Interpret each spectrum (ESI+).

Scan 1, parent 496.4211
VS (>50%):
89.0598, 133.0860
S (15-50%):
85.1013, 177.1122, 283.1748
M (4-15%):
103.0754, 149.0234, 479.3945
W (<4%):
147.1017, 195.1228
Ion C26H58NO7+, likely [M+NH4]+ of C26H54O7; structure open. tR 5.7 min.
Chance of each structure for C26H54O7 [M+NH4]+: 3,6,9,12,15,18-Hexaoxadotriacontan-1-ol, CCCCCCCCCCCCCCOCCOCCOCCOCCOCCOCCO: 30% | CCCCCCCCCCCCC(C)OCCOCCOCCOCCOCCOCCO (in silico): 7% | none of these: 63%
Peak formulas, by exact mass: 85.1013 = C6H13+ | 103.0754 = C5H11O2+ | 283.1748 = C12H27O7+ | 479.3945 = C26H55O7+ loss of NH3

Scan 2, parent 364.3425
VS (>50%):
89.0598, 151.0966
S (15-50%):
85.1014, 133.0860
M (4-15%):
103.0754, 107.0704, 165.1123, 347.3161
[M+NH4]+ of C20H42O4; a weak lead is 2-[2-(2-tetradecoxyethoxy)ethoxy]ethanol, CCCCCCCCCCCCCCOCCOCCOCCO or something close to it. Class: Organooxygen compounds. tR 5.7 min.
Chance of each structure for C20H42O4 [M+NH4]+: 2-[2-(2-tetradecoxyethoxy)ethoxy]ethanol, CCCCCCCCCCCCCCOCCOCCOCCO: 61% | none of these: 39%
Peak formulas, by exact mass: 85.1014 = C6H13+ | 103.0754 = C5H11O2+ | 107.0704 = C4H11O3+ | 151.0966 = C6H15O4+ | 165.1123 = C7H17O4+ | 347.3161 = C20H43O4+ loss of NH3

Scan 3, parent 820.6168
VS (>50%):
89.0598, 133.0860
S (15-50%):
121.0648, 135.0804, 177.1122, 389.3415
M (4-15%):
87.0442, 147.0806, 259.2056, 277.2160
Ion C44H86NO12+, likely [M+NH4]+ of C44H82O12; structure open. tR 6.0 min.
Chance of each structure for C44H82O12 [M+NH4]+: CC(C)(C)CC(C)(C)c1ccc(OCCOCCOCCOCCOCCOCCOCCOCCOCCOCCOCCO)c(C(C)(C)CC(C)(C)C)c1 (in silico): 10% | none of these: 90%
Peak formulas, by exact mass: 87.0442 = C4H7O2+ | 121.0648 = C8H9O+ | 135.0804 = C9H11O+ | 147.0806 = C10H11O+ | 259.2056 = C18H27O+ | 277.2160 = C18H29O2+ | 389.3415 = C26H45O2+

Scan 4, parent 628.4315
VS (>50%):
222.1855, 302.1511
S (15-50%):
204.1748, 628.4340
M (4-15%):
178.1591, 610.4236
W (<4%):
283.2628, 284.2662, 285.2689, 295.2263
Tentative formulas, best first: C32H64NNaO7P+ (score 0.69, explains 92%); C36H58N3O6+ (score 0.19, explains 92%). Top candidate: [M+Na]+ of C32H64NO7P. Assuming C32H64NNaO7P+: peaks explained: 610.4236 C32H62NNaO6P+, 222.1855 C14H24NO+, 204.1748 C14H22N+, 178.1591 C12H20N+. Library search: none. tR 5.8 min.

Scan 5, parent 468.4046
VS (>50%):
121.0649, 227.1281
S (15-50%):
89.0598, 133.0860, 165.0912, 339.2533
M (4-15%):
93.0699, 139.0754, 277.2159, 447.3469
Ion formula probably C28H54NO4+. tR 6.1 min.
Peak formulas, by exact mass: 93.0699 = C7H9+ | 121.0649 = C8H9O+ | 139.0754 = C8H11O2+ | 165.0912 = C10H13O2+ | 227.1281 = C12H19O4+ | 339.2533 = C20H35O4+

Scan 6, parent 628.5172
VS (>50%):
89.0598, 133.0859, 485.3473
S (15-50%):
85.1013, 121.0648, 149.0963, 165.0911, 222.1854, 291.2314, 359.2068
Ion formula probably C36H70NO7+. tR 6.2 min.
Peak formulas, by exact mass: 85.1013 = C6H13+ | 121.0648 = C8H9O+ | 149.0963 = C10H13O+ | 165.0911 = C10H13O2+ | 222.1854 = C14H24NO+ | 291.2314 = C19H31O2+ | 359.2068 = C18H31O7+ | 485.3473 = C27H49O7+

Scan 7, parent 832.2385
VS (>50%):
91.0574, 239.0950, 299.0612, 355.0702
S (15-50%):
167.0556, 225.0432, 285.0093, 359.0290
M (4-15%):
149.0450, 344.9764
Reads as siloxane background ion. tR 6.1 min.

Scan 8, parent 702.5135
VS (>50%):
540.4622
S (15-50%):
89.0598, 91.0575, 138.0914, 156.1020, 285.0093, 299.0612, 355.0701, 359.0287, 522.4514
Ion formula probably C38H72NO10+. This scan alone may not settle the call. tR 6.1 min.
Peak formulas, by exact mass: 138.0914 = C8H12NO+ | 156.1020 = C8H14NO2+ | 522.4514 = C32H60NO4+ | 540.4622 = C32H62NO5+

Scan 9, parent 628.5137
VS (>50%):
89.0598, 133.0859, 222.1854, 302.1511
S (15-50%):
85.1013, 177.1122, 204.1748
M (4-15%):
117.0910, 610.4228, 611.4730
By mass alone: 89.0598 C4H9O2+, 85.1013 C6H13+. No confident formula. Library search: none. tR 5.7 min.

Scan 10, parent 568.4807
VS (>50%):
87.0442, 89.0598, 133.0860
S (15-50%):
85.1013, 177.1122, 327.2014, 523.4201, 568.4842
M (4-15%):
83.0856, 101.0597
[M+NH4]+ of C30H62O8; a weak lead is CCCCCCCCCCCCCCCCOCCOCCOCCOCCOCCOCCOCCO or something close to it. This scan alone may not settle the call. tR 5.7 min.
Chance of each structure for C30H62O8 [M+NH4]+: CCCCCCCCCCCCCCCCOCCOCCOCCOCCOCCOCCOCCO: 52% | none of these: 48%
Peak formulas, by exact mass: 83.0856 = C6H11+ | 85.1013 = C6H13+ | 87.0442 = C4H7O2+ | 101.0597 = C5H9O2+ | 327.2014 = C14H31O8+ | 523.4201 = C28H59O8+ loss of C2H7N | 568.4842 = C30H66NO8+ (precursor)

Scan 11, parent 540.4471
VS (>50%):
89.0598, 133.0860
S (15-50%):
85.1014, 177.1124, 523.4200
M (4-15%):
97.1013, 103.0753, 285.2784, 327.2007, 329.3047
[M+NH4]+ of C28H58O8; a weak lead is CCCCCCCCCCCCCCOCCOCCOCCOCCOCCOCCOCCO or something close to it. Class: Organooxygen compounds. tR 5.7 min.
Chance of each structure for C28H58O8 [M+NH4]+: CCCCCCCCCCCCCCOCCOCCOCCOCCOCCOCCOCCO: 52% | none of these: 48%
Peak formulas, by exact mass: 85.1014 = C6H13+ | 97.1013 = C7H13+ | 103.0753 = C5H11O2+ | 285.2784 = C18H37O2+ | 327.2007 = C14H31O8+ | 523.4200 = C28H59O8+ loss of NH3

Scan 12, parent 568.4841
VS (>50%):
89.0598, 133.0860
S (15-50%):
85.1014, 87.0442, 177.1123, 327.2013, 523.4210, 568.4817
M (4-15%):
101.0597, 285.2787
By mass alone: 133.0860 C6H13O3+, 89.0598 C4H9O2+, 87.0442 C4H7O2+, 85.1014 C6H13+. No confident formula. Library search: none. tR 5.7 min.

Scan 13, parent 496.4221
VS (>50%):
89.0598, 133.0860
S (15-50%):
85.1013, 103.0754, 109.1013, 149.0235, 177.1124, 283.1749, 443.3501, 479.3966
[M+NH4]+ of C26H54O7; a weak lead is 3,6,9,12,15,18-Hexaoxadotriacontan-1-ol, CCCCCCCCCCCCCCOCCOCCOCCOCCOCCOCCO or something close to it. Class: Organooxygen compounds. tR 5.8 min.
Chance of each structure for C26H54O7 [M+NH4]+: 3,6,9,12,15,18-Hexaoxadotriacontan-1-ol, CCCCCCCCCCCCCCOCCOCCOCCOCCOCCOCCO: 52% | none of these: 48%
Peak formulas, by exact mass: 85.1013 = C6H13+ | 103.0754 = C5H11O2+ | 109.1013 = C8H13+ | 283.1749 = C12H27O7+ | 479.3966 = C26H55O7+ loss of NH3

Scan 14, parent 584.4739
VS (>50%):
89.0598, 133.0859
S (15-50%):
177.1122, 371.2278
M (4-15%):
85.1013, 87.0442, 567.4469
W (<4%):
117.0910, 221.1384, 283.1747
[M+NH4]+ of C30H62O9; a weak lead is CCCCCCCCCCCCCCOCCOCCOCCOCCOCCOCCOCCOCCO or something close to it. Class: Organooxygen compounds. tR 5.7 min.
Chance of each structure for C30H62O9 [M+NH4]+: CCCCCCCCCCCCCCOCCOCCOCCOCCOCCOCCOCCOCCO: 69% | none of these: 31%
Peak formulas, by exact mass: 85.1013 = C6H13+ | 87.0442 = C4H7O2+ | 89.0598 = C4H9O2+ | 133.0859 = C6H13O3+ | 177.1122 = C8H17O4+ | 371.2278 = C16H35O9+ | 567.4469 = C30H63O9+ loss of NH3

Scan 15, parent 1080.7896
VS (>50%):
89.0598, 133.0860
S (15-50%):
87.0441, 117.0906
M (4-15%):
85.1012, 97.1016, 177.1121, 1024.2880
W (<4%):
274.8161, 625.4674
By mass alone: 89.0598 C4H9O2+, 87.0441 C4H7O2+, 85.1012 C6H13+. No confident formula. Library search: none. tR 6.2 min.

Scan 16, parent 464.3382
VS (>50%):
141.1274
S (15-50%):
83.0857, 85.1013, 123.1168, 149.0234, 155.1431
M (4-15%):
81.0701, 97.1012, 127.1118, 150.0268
By mass alone: 123.1168 C9H15+, 97.1012 C7H13+, 85.1013 C6H13+, 83.0857 C6H11+, 81.0701 C6H9+. No confident formula. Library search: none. tR 5.8 min.

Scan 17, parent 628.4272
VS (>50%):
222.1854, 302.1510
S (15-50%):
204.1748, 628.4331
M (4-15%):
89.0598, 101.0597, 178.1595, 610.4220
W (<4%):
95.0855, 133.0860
By mass alone: 101.0597 C5H9O2+. No confident formula. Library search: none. tR 5.9 min.

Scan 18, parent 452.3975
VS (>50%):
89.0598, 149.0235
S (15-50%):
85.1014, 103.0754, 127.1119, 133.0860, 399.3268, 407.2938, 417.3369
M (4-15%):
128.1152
Ion C24H54NO6+, likely [M+NH4]+ of C24H50O6; structure open. Class: Organooxygen compounds. tR 5.8 min.
Chance of each structure for C24H50O6 [M+NH4]+: CCCCCCCCCCOCCOCCOCCOCCOCCOCCCC: 30% | CCCCCCCCCCCCCCOCCOCCOCCOCCOCCO: 11% | none of these: 59%
Peak formulas, by exact mass: 85.1014 = C6H13+ | 103.0754 = C5H11O2+ | 127.1119 = C8H15O+

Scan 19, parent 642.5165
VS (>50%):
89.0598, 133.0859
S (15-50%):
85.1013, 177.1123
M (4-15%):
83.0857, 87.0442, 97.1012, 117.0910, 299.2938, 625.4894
[M+NH4]+ of C33H68O10; a weak lead is CCCCCCCCCCCCCCCOCCOCCOCCOCCOCCOCCOCCOCCOCCO or something close to it. Class: Organooxygen compounds. tR 5.8 min.
Chance of each structure for C33H68O10 [M+NH4]+: CCCCCCCCCCCCCCCOCCOCCOCCOCCOCCOCCOCCOCCOCCO: 52% | none of these: 48%
Peak formulas, by exact mass: 83.0857 = C6H11+ | 85.1013 = C6H13+ | 87.0442 = C4H7O2+ | 89.0598 = C4H9O2+ | 97.1012 = C7H13+ | 117.0910 = C6H13O2+ | 133.0859 = C6H13O3+ | 177.1123 = C8H17O4+ | 299.2938 = C19H39O2+ | 625.4894 = C33H69O10+ loss of NH3

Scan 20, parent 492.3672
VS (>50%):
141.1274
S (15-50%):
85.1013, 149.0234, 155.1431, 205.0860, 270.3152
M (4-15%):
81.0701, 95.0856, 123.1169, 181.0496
Tentative formulas, best first: C29H50NO5+ (score 0.73, explains 100%). Assuming C29H50NO5+: peaks explained: 270.3152 C18H40N+, 205.0860 C12H13O3+, 181.0496 C9H9O4+, 155.1431 C10H19O+, 149.0234 C8H5O3+, 141.1274 C9H17O+, 123.1169 C9H15+, 95.0856 C7H11+, 85.1013 C6H13+, 81.0701 C6H9+. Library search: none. tR 5.8 min.

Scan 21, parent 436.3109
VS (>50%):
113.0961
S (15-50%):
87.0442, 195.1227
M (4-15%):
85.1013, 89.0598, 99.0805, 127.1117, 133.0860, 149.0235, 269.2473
By mass alone: 133.0860 C6H13O3+, 113.0961 C7H13O+, 99.0805 C6H11O+, 89.0598 C4H9O2+, 87.0442 C4H7O2+, 85.1013 C6H13+. No confident formula. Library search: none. tR 5.7 min.

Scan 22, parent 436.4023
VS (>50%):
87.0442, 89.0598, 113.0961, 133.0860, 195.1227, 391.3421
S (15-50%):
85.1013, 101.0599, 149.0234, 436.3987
Ion C24H54NO5+, likely [M+NH4]+ of C24H50O5; structure open. This scan alone may not settle the call. tR 5.7 min.
Chance of each structure for C24H50O5 [M+NH4]+: 2-[2-[2-(2-hexadecoxyethoxy)ethoxy]ethoxy]ethanol, CCCCCCCCCCCCCCCCOCCOCCOCCOCCO: 36% | none of these: 64%
Peak formulas, by exact mass: 85.1013 = C6H13+ | 87.0442 = C4H7O2+ | 101.0599 = C5H9O2+ | 113.0961 = C7H13O+ | 195.1227 = C8H19O5+ | 391.3421 = C22H47O5+ loss of C2H7N | 436.3987 = C24H54NO5+ (precursor)

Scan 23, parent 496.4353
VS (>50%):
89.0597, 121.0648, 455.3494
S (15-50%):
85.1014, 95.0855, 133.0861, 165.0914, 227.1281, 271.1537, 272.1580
Ion formula probably C30H58NO4+. tR 6.0 min.
Peak formulas, by exact mass: 85.1014 = C6H13+ | 95.0855 = C7H11+ | 121.0648 = C8H9O+ | 165.0914 = C10H13O2+ | 227.1281 = C12H19O4+

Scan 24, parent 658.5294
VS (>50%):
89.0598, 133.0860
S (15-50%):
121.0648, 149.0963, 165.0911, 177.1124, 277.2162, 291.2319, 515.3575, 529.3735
By mass alone: 149.0963 C10H13O+, 133.0860 C6H13O3+, 89.0598 C4H9O2+. No confident formula. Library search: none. tR 6.1 min.

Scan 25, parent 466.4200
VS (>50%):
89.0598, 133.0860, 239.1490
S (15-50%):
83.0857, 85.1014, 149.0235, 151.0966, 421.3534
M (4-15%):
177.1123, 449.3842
By mass alone: 133.0860 C6H13O3+, 89.0598 C4H9O2+, 85.1014 C6H13+, 83.0857 C6H11+. No confident formula. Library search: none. tR 5.7 min.

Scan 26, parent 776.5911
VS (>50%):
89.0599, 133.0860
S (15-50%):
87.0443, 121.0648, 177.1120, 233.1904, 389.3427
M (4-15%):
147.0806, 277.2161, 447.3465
Ion C42H82NO11+, likely [M+NH4]+ of C42H78O11; structure open. tR 6.1 min.
Peak formulas, by exact mass: 87.0443 = C4H7O2+ | 121.0648 = C8H9O+ | 147.0806 = C10H11O+ | 233.1904 = C16H25O+ | 277.2161 = C18H29O2+ | 389.3427 = C26H45O2+

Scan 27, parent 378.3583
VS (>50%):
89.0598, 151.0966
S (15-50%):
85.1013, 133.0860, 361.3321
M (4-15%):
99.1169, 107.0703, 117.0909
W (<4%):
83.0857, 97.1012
[M+NH4]+ of C21H44O4; a weak lead is 2-[2-(2-pentadecoxyethoxy)ethoxy]ethanol, CCCCCCCCCCCCCCCOCCOCCOCCO or something close to it. Class: Organooxygen compounds. tR 5.9 min.
Chance of each structure for C21H44O4 [M+NH4]+: 2-[2-(2-pentadecoxyethoxy)ethoxy]ethanol, CCCCCCCCCCCCCCCOCCOCCOCCO: 66% | none of these: 34%
Peak formulas, by exact mass: 85.1013 = C6H13+ | 99.1169 = C7H15+ | 107.0703 = C4H11O3+ | 117.0909 = C6H13O2+ | 151.0966 = C6H15O4+ | 361.3321 = C21H45O4+ loss of NH3

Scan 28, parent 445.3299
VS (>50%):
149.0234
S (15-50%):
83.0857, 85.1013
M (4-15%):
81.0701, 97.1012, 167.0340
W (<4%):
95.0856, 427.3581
Tentative formulas, best first: C28H45O4+ (score 0.51, explains 96%). Assuming C28H45O4+: fragments: 167.0340 C8H7O4+, 149.0234 C8H5O3+, 97.1012 C7H13+, 85.1013 C6H13+, 83.0857 C6H11+, 81.0701 C6H9+. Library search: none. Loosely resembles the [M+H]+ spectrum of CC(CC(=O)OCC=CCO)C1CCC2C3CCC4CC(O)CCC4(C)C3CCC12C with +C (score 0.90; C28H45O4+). tR 5.8 min.

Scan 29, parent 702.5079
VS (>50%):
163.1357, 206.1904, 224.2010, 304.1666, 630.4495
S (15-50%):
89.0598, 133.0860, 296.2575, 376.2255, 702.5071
Tentative formulas, best first: C38H73NO8P+ (score 0.78, explains 100%). Top candidate: [M+H]+ of C38H72NO8P. Assuming C38H73NO8P+: peaks explained: 630.4495 C34H65NO7P+, 304.1666 C14H27NO4P+, 296.2575 C18H34NO2+, 224.2010 C14H26NO+, 206.1904 C14H24N+. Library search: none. tR 5.9 min.

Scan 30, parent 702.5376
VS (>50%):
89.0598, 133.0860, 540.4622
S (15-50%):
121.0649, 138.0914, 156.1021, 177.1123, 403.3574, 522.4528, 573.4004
Ion formula probably C35H76NO12+. tR 6.1 min.
Peak formulas, by exact mass: 89.0598 = C4H9O2+ | 121.0649 = C8H9O+ | 133.0860 = C6H13O3+ | 156.1021 = C8H14NO2+ | 177.1123 = C8H17O4+ | 522.4528 = C32H60NO4+ | 540.4622 = C32H62NO5+

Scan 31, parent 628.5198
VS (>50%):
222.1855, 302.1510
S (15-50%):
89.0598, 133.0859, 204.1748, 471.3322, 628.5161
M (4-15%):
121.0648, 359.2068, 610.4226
By mass alone: 121.0648 C8H9O+, 89.0598 C4H9O2+. No confident formula. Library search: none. tR 6.0 min.

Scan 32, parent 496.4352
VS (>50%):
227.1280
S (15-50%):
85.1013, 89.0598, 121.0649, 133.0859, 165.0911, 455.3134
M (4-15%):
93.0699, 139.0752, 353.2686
By mass alone: 121.0649 C8H9O+, 89.0598 C4H9O2+, 85.1013 C6H13+. No confident formula. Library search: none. tR 6.3 min.

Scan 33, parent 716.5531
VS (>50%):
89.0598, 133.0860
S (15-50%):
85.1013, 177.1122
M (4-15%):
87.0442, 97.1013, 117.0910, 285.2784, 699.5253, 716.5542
[M+NH4]+ of C36H74O12; a weak lead is CCCCCCCCCCCCCCOCCOCCOCCOCCOCCOCCOCCOCCOCCOCCOCCO or something close to it. Class: Organooxygen compounds. tR 5.7 min.
Chance of each structure for C36H74O12 [M+NH4]+: CCCCCCCCCCCCCCOCCOCCOCCOCCOCCOCCOCCOCCOCCOCCOCCO: 69% | none of these: 31%
Peak formulas, by exact mass: 85.1013 = C6H13+ | 87.0442 = C4H7O2+ | 89.0598 = C4H9O2+ | 97.1013 = C7H13+ | 117.0910 = C6H13O2+ | 133.0860 = C6H13O3+ | 177.1122 = C8H17O4+ | 285.2784 = C18H37O2+ | 699.5253 = C36H75O12+ loss of NH3 | 716.5542 = C36H78NO12+ (precursor)

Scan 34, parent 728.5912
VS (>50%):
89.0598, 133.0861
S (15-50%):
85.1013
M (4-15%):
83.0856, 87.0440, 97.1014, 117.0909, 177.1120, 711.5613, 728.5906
[M+NH4]+ of C38H78O11; a weak lead is CCCCCCCCCCCCCCCCCCOCCOCCOCCOCCOCCOCCOCCOCCOCCOCCO or something close to it. Class: Organooxygen compounds. tR 6.3 min.
Chance of each structure for C38H78O11 [M+NH4]+: CCCCCCCCCCCCCCCCCCOCCOCCOCCOCCOCCOCCOCCOCCOCCOCCO: 52% | none of these: 48%
Peak formulas, by exact mass: 83.0856 = C6H11+ | 85.1013 = C6H13+ | 87.0440 = C4H7O2+ | 97.1014 = C7H13+ | 117.0909 = C6H13O2+ | 711.5613 = C38H79O11+ loss of NH3 | 728.5906 = C38H82NO11+ (precursor)

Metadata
Species: Amycolatopsis
Instrument: Q-Exactive
Study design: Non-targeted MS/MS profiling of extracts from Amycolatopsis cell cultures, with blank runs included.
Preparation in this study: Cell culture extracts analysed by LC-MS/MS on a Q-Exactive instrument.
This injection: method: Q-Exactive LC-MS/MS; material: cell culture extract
Dataset: Amycolatopsis Extracts
Repository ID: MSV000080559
